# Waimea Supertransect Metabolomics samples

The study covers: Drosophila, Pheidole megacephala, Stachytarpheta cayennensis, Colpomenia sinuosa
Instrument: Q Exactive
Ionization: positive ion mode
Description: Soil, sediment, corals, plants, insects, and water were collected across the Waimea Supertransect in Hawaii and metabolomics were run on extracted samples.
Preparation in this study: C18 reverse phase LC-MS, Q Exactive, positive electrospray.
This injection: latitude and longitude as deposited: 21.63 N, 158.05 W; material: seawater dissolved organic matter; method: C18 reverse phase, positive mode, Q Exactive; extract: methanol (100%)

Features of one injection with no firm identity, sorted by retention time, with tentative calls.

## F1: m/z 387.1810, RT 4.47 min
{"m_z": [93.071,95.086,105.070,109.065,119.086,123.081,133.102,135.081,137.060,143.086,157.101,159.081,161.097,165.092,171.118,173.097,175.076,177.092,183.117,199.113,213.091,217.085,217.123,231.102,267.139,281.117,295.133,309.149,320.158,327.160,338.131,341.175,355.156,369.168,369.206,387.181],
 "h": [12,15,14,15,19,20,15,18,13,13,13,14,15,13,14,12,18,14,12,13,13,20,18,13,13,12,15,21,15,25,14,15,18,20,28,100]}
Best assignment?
Composition C22H27O6+; not identified further. Estimated probability 0.99.

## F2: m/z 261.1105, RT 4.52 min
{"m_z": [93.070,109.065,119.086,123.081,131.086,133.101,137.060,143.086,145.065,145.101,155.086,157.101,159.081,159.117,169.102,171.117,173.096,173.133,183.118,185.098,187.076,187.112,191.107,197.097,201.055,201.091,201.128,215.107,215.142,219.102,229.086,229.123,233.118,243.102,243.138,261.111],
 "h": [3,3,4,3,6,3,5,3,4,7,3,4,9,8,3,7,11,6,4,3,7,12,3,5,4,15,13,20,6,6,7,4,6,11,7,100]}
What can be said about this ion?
Ion formula probably C13H18NaO4+. Estimated probability 0.60.

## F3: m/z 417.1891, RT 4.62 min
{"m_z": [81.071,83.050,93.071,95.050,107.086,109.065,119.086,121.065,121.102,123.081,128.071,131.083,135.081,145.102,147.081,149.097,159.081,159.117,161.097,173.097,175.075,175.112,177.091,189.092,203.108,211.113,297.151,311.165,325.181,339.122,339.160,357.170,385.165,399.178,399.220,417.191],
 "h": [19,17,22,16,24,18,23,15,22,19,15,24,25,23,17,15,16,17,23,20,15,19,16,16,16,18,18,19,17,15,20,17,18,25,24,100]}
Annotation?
Ion formula probably C21H30NaO7+. Estimated probability 0.84.

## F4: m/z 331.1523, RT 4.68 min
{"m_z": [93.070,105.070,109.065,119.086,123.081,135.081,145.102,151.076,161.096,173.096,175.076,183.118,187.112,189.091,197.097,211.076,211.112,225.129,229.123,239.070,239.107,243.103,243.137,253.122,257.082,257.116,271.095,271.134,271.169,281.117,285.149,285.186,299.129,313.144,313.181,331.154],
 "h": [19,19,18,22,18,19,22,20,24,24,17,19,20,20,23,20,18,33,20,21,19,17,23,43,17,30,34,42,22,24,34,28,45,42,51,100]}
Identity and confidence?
Ion formula probably C19H23O5+. Estimated probability 0.79.

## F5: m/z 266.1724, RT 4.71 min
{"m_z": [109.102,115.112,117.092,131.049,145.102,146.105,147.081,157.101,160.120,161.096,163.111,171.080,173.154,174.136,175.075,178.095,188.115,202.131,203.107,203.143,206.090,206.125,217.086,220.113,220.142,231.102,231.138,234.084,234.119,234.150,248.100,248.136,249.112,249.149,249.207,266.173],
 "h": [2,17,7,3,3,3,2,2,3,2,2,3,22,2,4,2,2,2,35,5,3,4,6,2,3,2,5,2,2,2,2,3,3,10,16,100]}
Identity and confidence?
Composition C13H25NNaO3+; not identified further. Another ion of the same compound would help confirm this.

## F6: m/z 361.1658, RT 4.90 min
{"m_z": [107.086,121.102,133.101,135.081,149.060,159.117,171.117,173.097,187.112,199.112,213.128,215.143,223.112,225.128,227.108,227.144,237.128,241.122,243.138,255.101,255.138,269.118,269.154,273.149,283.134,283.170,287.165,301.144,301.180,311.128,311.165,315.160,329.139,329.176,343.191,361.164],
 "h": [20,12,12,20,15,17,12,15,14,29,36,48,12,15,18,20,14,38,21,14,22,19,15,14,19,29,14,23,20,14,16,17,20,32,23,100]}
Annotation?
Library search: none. Formula candidates: C20H25O6+ 0.85. Top candidate: [M+H]+ of C20H24O6. Small ions: 159.117 C12H15+, 121.102 C9H13+, 107.086 C8H11+.

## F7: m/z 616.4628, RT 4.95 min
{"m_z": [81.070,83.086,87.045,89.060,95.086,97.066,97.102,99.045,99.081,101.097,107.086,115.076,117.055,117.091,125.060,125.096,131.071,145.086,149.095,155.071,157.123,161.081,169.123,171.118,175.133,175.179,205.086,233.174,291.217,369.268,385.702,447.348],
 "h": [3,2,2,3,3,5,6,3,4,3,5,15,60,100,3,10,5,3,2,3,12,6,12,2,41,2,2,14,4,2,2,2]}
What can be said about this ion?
Likely PPG (10), CC(O)COC(C)COC(C)COC(C)COC(C)COC(C)COC(C)COC(C)COC(C)COC(C)CO or a close isomer (C30H62O11, [M+NH4]+). Likely class: Organooxygen compounds. Estimated probability 0.89.
Possible structures for C30H62O11 [M+NH4]+ (probability): PPG (10), CC(O)COC(C)COC(C)COC(C)COC(C)COC(C)COC(C)COC(C)COC(C)COC(C)CO 0.39 | CC(O)COC(C)COC(C)COC(C)COC(C)COCC(C)OCC(C)OCC(C)OCC(C)OCC(C)O 0.10 | not listed 0.51

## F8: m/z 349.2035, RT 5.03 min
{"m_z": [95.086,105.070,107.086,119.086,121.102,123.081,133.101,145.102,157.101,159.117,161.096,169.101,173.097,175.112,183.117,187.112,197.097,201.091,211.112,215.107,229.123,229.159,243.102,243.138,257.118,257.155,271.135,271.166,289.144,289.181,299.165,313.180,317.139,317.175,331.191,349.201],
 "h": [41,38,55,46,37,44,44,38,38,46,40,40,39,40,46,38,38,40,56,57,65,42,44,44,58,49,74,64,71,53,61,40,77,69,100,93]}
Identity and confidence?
Likely formula C20H28O5 ([M+H]+, ion C20H29O5+). Estimated probability 0.82.
